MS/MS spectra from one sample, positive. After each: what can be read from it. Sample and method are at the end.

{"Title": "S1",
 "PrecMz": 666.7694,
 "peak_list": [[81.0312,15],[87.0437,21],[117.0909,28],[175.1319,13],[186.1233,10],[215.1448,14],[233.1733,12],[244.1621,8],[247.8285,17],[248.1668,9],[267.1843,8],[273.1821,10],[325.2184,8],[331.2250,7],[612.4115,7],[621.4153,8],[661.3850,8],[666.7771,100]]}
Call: Likely inorganic or metal-containing ion. A better scan would help confirm this. Eluted at 603 s.

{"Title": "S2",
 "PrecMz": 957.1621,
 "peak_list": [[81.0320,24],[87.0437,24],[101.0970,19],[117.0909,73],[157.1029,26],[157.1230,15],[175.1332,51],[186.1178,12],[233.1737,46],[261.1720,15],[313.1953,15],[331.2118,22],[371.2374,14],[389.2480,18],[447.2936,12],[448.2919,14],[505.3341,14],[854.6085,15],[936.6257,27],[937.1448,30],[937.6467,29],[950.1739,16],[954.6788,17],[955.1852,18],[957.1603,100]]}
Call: Low-mass fragments fit 117.0909 C6H13O2+, 87.0437 C4H7O2+. Eluted at 586 s.

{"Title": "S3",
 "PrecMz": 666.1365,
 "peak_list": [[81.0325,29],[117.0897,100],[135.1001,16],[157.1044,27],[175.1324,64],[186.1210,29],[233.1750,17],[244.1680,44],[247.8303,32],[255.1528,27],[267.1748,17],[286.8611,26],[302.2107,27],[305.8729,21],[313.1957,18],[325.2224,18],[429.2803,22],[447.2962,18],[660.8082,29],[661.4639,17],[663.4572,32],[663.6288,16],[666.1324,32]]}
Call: Likely inorganic or metal-containing ion. A better scan would help confirm this. Eluted at 594 s.

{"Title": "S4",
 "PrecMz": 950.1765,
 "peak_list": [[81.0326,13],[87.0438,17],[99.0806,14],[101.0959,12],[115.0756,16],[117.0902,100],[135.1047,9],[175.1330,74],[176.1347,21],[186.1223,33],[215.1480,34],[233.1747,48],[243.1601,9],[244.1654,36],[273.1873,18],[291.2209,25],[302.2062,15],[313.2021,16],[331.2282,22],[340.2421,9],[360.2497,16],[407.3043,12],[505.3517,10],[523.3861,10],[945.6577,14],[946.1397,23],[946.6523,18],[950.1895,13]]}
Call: Low-mass fragments fit 115.0756 C6H11O2+, 99.0806 C6H11O+, 87.0438 C4H7O2+. Eluted at 585 s.

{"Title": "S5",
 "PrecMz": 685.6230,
 "peak_list": [[117.0686,8],[131.0863,5,"C10H11+"],[190.8969,7],[345.0679,8],[384.3244,52,"C26H42NO+"],[385.3289,19],[386.3419,97,"C26H44NO+"],[387.3470,41],[388.3506,5],[401.1307,23],[401.3550,14],[403.3673,18,"C26H47N2O+"],[457.1931,22],[458.1961,5],[513.2585,29],[514.2567,6],[569.3254,22],[570.2947,5],[570.3163,6],[625.3855,52],[626.3890,18],[627.3904,6],[647.3615,55],[648.3676,13],[667.6133,100,"C44H79N2O2+ loss of H2O"],[668.6177,32],[682.1108,5],[685.6219,17,"C44H81N2O3+ (precursor)"]]}
Call: Best ion formula, uncertain: C44H81N2O3+. A better scan would help confirm this. Eluted at 574 s.

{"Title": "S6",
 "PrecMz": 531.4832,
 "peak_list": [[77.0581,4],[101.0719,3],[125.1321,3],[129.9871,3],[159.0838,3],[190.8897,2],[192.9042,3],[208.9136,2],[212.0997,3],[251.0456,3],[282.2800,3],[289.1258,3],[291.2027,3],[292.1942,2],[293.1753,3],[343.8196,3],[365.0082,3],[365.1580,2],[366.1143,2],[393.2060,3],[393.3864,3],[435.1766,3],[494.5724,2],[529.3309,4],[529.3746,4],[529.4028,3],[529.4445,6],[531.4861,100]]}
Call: Ion formula C32H64N2NaO2+; adduct and structure open. Another ion of the same compound would help confirm this. Eluted at 582 s.

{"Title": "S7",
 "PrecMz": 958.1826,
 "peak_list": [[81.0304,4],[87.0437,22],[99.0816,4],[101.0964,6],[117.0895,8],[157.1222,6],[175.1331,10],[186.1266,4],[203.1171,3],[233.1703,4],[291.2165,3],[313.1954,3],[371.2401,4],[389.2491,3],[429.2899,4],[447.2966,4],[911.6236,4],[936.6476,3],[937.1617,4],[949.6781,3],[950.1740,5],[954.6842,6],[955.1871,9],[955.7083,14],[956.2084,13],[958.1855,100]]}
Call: Low-mass fragments fit 157.1222 C9H17O2+, 101.0964 C6H13O+, 87.0437 C4H7O2+. Eluted at 586 s.

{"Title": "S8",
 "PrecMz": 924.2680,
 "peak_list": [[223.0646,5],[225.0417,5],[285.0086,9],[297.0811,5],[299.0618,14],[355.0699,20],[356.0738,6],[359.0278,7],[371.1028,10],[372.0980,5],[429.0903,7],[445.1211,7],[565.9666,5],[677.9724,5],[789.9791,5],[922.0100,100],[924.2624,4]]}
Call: Likely siloxane background ion. Eluted at 593 s.

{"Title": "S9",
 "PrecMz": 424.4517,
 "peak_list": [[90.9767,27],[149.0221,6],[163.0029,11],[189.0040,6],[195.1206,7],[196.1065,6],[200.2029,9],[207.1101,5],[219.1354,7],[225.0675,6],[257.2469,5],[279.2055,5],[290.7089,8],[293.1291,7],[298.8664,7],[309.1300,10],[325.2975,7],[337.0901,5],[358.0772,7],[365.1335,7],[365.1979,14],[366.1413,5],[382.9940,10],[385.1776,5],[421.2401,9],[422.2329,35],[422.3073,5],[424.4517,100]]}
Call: Best ion formula, uncertain: C28H58NO+. A better scan would help confirm this. Eluted at 596 s.

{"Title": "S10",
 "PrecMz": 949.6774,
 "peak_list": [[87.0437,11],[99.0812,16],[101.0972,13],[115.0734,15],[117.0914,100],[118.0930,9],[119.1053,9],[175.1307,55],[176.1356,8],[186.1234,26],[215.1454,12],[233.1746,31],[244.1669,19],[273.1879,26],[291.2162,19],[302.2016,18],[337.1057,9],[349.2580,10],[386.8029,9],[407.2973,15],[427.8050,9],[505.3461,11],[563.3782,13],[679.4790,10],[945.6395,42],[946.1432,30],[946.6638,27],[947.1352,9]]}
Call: Low-mass fragments fit 117.0914 C6H13O2+, 99.0812 C6H11O+, 87.0437 C4H7O2+. Eluted at 584 s.

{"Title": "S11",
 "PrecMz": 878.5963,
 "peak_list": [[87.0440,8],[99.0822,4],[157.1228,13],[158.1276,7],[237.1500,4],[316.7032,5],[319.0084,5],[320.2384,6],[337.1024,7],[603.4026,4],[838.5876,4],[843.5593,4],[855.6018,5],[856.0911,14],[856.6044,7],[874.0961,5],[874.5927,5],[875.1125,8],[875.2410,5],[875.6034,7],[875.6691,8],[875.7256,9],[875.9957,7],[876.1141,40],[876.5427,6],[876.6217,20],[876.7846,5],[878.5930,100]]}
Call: Losses from the precursor: H2O + NH3 to 843.5593. Low-mass fragments fit 157.1228 C9H17O2+, 87.0440 C4H7O2+. Eluted at 596 s.

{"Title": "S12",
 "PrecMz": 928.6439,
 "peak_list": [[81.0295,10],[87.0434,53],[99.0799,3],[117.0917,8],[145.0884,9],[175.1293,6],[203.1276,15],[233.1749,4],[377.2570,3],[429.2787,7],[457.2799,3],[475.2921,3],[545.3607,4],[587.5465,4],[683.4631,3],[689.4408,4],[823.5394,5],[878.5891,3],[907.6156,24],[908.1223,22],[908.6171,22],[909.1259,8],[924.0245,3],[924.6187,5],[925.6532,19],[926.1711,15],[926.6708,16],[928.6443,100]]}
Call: Low-mass fragments fit 117.0917 C6H13O2+, 87.0434 C4H7O2+. Eluted at 579 s.

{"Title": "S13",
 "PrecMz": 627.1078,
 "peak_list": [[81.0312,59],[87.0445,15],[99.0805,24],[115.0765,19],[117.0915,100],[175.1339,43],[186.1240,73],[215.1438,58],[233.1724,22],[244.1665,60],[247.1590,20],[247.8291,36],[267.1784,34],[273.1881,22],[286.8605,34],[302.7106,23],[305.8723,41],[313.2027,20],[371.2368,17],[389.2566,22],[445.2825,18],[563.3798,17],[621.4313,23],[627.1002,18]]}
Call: Low-mass fragments fit 117.0915 C6H13O2+, 99.0805 C6H11O+, 87.0445 C4H7O2+. Eluted at 572 s.

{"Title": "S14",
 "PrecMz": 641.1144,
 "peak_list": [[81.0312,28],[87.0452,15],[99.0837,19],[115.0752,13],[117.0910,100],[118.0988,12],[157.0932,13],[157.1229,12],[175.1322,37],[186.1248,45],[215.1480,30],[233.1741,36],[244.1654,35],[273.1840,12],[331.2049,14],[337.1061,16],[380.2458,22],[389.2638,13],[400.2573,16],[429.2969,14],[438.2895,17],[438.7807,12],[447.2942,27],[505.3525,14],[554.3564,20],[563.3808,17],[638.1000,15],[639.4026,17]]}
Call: Best ion formula, uncertain: C30H25O16+. A better scan would help confirm this. Eluted at 585 s.

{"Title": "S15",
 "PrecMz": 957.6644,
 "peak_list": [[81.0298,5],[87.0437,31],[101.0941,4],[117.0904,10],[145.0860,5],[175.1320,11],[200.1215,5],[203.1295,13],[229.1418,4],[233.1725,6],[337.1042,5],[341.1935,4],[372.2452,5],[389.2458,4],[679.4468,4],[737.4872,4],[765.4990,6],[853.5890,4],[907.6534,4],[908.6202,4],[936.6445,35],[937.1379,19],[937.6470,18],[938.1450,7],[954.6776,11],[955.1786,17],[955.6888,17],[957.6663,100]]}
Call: Low-mass fragments fit 145.0860 C7H13O3+, 87.0437 C4H7O2+. Eluted at 590 s.

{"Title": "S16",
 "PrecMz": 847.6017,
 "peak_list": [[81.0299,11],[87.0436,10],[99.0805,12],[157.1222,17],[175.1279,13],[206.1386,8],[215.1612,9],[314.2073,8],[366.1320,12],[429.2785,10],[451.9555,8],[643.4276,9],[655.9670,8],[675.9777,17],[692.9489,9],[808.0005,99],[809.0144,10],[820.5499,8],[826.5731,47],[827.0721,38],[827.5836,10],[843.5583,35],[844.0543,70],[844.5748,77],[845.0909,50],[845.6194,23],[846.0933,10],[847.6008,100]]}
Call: Low-mass fragments fit 99.0805 C6H11O+, 87.0436 C4H7O2+. Eluted at 586 s.

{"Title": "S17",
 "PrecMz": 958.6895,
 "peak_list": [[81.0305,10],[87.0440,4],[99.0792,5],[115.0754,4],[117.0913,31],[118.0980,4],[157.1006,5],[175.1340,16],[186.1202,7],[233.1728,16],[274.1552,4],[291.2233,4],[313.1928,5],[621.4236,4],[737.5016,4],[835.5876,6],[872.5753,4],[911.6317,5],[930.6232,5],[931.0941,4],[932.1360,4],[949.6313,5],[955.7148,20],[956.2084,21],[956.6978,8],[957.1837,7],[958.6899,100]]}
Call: Low-mass fragments fit 157.1006 C12H13+, 118.0980 C4H12N3O+, 117.0913 C6H13O2+, 115.0754 C6H11O2+, 87.0440 C4H7O2+. Eluted at 581 s.

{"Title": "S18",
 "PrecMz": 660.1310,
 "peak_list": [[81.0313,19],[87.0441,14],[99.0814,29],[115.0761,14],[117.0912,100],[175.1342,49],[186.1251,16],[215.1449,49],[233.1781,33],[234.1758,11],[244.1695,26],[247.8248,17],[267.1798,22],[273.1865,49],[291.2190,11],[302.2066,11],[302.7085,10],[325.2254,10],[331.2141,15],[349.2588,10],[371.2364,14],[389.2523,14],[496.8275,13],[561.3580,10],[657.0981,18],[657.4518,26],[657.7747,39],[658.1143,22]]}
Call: Low-mass fragments fit 117.0912 C6H13O2+, 115.0761 C6H11O2+, 87.0441 C4H7O2+. Eluted at 595 s.

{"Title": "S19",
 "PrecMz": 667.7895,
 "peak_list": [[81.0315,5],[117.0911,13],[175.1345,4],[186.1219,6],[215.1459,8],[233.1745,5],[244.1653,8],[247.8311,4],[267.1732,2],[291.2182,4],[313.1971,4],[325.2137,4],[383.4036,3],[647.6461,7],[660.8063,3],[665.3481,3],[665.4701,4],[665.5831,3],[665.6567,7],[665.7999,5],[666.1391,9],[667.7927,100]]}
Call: Likely inorganic or metal-containing ion. A better scan would help confirm this. Eluted at 592 s.

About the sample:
MS platform: maXis
Run type: blank
Data set: Danone fermentation study
Repository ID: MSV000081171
